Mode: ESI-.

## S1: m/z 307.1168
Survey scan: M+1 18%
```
289.1789 : 7
263.1638 : 14
239.1275 : 34 C13H19O4- (CHNaO2 lost)
227.0693 : 6
199.1692 : 15
195.1380 : 100 C12H19O2-
191.1068 : 5 C12H15O2-
174.9138 : 5
167.1428 : 7 C11H19O-
154.0625 : 22 C8H10O3-•
148.8985 : 5
121.0283 : 9 C7H5O2-
111.0806 : 6 C7H11O-
102.9562 : 33
89.9442 : 6
68.9062 : 5
68.9027 : 5
51.0775 : 5
50.9063 : 5
```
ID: C14H20NaO6-; most likely C13H20O4 as [M-H+HCOONa]-. No structure assigned. This ion alone may not settle the call. (p = 0.85). tR 579 s. Energy setting: 35.

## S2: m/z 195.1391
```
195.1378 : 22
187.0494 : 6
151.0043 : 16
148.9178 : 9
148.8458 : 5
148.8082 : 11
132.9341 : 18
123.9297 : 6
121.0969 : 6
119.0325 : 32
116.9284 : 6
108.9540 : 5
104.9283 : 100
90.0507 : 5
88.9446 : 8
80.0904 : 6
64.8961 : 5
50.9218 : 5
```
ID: Tentative composition C12H19O2-. May be an in-source fragment. Much of the strong signal is not assigned to this ion. The spectrum may be mixed. tR 580 s. Energy setting: 35.

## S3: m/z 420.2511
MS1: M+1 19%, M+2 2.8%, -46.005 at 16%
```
374.2430 : 100 C21H32N3O3- (CH2O2 lost)
```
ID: The ion is C22H34N3O5-. Likely class: Benzene and substituted derivatives. This scan alone may not settle the call. (p = 0.96). tR 585 s. Energy setting: 35.

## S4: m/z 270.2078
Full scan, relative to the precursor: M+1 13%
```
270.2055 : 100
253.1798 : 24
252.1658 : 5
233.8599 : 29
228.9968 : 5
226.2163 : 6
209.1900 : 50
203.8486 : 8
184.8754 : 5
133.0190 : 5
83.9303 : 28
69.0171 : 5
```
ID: C15H28NO3-; most likely C15H29NO3 as [M-H]-. No structure assigned. tR 586 s. Energy setting: 35.

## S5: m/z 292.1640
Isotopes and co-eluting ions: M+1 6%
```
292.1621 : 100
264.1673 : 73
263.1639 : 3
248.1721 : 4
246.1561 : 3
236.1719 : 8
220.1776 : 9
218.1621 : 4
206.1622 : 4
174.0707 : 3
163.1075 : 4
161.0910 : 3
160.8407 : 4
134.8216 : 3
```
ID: The ion is C17H23O4-. What was isolated is the M+1 isotope of that ion. tR 590 s. Energy setting: 35.

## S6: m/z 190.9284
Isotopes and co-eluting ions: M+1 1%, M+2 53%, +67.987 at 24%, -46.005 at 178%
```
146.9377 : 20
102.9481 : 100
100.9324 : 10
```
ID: Likely inorganic or metal-containing ion. (p = 0.80). tR 593 s. Energy setting: 35.

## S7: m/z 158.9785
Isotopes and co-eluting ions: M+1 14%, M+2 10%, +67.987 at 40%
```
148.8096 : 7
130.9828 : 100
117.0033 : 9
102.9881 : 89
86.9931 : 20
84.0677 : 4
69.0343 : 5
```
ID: Likely magnesium adduct ion: MgC3H3O6-. (p = 0.86). tR 594 s. Energy setting: 35.

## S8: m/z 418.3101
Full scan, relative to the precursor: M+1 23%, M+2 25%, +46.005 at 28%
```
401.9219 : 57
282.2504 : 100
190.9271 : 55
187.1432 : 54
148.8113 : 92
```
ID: Tentative composition C22H45NO4P-. This ion alone may not settle the call. Much of the strong signal is not assigned to this ion. tR 642 s. Energy setting: 35.

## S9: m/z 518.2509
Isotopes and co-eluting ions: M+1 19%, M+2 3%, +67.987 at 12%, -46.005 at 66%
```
518.2469 : 4 precursor
450.2605 : 61 C21H41NO7P- (CHNaO2 lost)
253.2161 : 100 C16H29O2-
196.0369 : 9
```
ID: Tentative composition C22H42NNaO9P-. This ion alone may not settle the call. (p = 0.67). tR 644 s. Energy setting: 35.

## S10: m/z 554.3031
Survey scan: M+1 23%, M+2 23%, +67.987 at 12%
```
504.3073 : 71
279.2316 : 100 C18H31O2-
224.0682 : 8
78.9585 : 3
```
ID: Probably LPC 18:2, C26H50NO7P, as [M+Cl]-. (p = 0.71). tR 654 s. Energy setting: 35.

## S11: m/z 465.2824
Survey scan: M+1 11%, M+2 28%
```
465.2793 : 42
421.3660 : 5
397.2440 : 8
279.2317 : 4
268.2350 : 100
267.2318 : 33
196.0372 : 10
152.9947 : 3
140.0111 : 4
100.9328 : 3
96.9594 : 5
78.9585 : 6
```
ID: The ion is C22H43NO7P-. What was isolated is the M+1 isotope of that ion. tR 661 s. Energy setting: 35.

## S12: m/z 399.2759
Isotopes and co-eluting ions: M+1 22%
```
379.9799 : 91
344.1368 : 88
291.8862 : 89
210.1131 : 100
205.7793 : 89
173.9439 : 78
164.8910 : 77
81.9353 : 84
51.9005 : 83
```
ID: Tentative composition C22H39O6-. Much of the strong signal is not assigned to this ion. tR 677 s. Energy setting: 35.

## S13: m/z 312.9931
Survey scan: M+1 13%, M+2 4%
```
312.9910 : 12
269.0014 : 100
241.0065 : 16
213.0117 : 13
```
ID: C14H5N2O5S-; most likely C14H6N2O5S as [M-H]-. No structure assigned. (p = 0.72). tR 687 s. Energy setting: 35.

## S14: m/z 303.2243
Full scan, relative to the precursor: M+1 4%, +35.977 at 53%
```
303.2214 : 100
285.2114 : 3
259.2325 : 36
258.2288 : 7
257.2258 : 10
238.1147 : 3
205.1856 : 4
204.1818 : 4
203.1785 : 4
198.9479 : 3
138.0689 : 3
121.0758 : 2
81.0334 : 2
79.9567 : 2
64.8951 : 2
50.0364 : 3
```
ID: Tentative composition C20H29O2-. What was isolated is the M+2 isotope of that ion. tR 689 s. Energy setting: 35.

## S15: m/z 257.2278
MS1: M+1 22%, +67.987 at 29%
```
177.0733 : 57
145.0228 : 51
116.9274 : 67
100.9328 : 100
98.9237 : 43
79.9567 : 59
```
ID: The ion is C19H29-. May be an in-source fragment. Much of the strong signal is not assigned to this ion. tR 690 s. Energy setting: 35.

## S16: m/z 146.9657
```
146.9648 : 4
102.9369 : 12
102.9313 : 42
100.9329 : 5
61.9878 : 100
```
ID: Likely inorganic or metal-containing ion. This scan alone may not settle the call. (p = 0.78). tR 718 s. Energy setting: 35.

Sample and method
Organism: Homo sapiens
MS platform: Thermo Fusion Tribrid Orbitrap
Clinical group: non-IBD control
Treatment: none (non-IBD control)
Material: colon biopsy
Sample metadata: sample source: Biopsy; chromatography: Reversed phase; ACQUITY UPLC CSH C18 (100 x 1 mm, 1.7 um); factor: Control
Dataset: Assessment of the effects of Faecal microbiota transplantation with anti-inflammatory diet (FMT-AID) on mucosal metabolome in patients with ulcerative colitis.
